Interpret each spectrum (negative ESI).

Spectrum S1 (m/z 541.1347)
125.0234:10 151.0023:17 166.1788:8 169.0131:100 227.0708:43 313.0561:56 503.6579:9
Composition C27H25O12-; not identified further.

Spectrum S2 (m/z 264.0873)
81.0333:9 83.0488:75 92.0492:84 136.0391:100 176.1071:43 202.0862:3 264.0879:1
Composition C13H14NO5-; not identified further.

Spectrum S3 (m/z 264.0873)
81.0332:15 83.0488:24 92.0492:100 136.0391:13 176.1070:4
Composition C13H14NO5-; not identified further.

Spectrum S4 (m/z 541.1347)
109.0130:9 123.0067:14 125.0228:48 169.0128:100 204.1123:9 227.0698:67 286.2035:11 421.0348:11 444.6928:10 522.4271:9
Composition C27H25O12-; not identified further.

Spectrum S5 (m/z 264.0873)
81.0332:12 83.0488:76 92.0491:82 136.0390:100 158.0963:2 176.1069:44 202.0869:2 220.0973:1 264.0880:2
Composition C13H14NO5-; not identified further.

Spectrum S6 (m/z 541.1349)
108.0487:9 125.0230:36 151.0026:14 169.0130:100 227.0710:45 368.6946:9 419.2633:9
Composition C27H25O12-; not identified further.

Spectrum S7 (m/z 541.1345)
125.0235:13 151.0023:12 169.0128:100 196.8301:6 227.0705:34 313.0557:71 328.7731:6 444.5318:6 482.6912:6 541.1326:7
Composition C27H25O12-; not identified further.
Annotated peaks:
  125.0235: C6H5O3-
  227.0705: C14H11O3-
  313.0557: C13H13O9-
  541.1326: C27H25O12- precursor

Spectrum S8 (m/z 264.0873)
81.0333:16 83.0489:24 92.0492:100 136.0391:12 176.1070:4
Composition C13H14NO5-; not identified further.

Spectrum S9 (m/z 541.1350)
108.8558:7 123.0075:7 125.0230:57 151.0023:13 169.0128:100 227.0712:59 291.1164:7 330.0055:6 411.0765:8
Composition C27H25O12-; not identified further.

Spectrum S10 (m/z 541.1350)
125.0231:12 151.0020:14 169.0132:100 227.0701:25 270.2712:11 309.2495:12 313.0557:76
Composition C27H25O12-; not identified further.

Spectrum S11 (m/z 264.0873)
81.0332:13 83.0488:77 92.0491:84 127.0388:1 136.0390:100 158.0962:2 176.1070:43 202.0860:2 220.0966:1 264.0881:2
Composition C13H14NO5-; not identified further.

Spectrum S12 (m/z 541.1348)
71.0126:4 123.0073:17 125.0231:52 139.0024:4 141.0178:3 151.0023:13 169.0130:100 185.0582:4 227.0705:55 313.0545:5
Composition C27H25O12-; not identified further.

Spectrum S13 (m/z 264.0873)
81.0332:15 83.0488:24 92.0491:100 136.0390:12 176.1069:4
Composition C13H14NO5-; not identified further.

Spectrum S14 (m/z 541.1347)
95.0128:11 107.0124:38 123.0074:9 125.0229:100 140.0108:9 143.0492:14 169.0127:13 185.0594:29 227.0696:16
Likely formula C27H26O12 ([M-H]-, ion C27H25O12-).

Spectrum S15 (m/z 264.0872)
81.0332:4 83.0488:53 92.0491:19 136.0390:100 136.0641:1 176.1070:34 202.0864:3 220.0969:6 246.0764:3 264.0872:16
Composition C13H14NO5-; not identified further.

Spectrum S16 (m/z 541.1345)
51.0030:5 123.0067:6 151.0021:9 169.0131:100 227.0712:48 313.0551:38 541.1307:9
Composition C27H25O12-; not identified further.

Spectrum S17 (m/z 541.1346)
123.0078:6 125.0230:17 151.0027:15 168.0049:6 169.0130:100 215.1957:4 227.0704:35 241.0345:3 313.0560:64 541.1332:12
Composition C27H25O12-; not identified further.

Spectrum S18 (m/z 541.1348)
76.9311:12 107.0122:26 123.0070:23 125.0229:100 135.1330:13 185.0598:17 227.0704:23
Likely formula C27H26O12 ([M-H]-, ion C27H25O12-). Some main peaks are unassigned, so the spectrum may be mixed.

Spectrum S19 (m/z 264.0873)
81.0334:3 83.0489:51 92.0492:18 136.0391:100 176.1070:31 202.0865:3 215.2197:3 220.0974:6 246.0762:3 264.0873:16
Composition C13H14NO5-; not identified further.

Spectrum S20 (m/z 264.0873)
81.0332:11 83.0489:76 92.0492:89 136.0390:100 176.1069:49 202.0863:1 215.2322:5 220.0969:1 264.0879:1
Composition C13H14NO5-; not identified further.

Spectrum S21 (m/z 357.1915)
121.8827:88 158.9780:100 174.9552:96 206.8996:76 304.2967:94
Best ion formula, uncertain: C18H29O7-. Some main peaks are unassigned, so the spectrum may be mixed.

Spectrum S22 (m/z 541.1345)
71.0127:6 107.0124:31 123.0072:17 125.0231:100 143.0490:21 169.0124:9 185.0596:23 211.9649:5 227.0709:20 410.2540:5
Likely formula C27H26O12 ([M-H]-, ion C27H25O12-).

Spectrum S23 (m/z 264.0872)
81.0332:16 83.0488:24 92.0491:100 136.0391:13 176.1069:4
Composition C13H14NO5-; not identified further.

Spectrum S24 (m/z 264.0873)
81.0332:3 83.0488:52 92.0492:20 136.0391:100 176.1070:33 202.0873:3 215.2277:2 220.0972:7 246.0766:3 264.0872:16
Composition C13H14NO5-; not identified further.

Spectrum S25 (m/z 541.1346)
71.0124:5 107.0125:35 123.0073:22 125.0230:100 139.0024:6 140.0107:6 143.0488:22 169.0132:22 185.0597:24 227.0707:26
Likely formula C27H26O12 ([M-H]-, ion C27H25O12-).

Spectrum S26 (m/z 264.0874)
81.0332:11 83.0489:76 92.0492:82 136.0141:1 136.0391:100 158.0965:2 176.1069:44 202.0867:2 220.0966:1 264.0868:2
Composition C13H14NO5-; not identified further.

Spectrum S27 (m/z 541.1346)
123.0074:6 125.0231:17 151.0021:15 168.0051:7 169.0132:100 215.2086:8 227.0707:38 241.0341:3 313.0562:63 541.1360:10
Composition C27H25O12-; not identified further.

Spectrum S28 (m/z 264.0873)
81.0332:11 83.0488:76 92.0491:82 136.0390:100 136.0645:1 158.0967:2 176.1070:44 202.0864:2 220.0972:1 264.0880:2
Composition C13H14NO5-; not identified further.

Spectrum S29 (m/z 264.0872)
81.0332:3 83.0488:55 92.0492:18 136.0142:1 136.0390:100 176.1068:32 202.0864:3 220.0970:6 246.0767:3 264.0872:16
Composition C13H14NO5-; not identified further.

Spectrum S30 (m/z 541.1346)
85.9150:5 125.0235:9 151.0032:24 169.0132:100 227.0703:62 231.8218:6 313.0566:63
Composition C27H25O12-; not identified further.

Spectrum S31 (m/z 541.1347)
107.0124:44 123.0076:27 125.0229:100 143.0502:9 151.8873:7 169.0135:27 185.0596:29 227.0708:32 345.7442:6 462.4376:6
Likely formula C27H26O12 ([M-H]-, ion C27H25O12-).

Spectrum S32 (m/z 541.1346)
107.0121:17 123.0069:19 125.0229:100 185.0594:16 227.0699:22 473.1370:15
Likely formula C27H26O12 ([M-H]-, ion C27H25O12-). Some main peaks are unassigned, so the spectrum may be mixed.

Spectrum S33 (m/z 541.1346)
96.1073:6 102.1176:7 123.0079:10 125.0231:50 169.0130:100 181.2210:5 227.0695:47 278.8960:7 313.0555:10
Composition C27H25O12-; not identified further.

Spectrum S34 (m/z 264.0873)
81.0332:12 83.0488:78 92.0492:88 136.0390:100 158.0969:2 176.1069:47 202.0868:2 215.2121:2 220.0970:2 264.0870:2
Composition C13H14NO5-; not identified further.
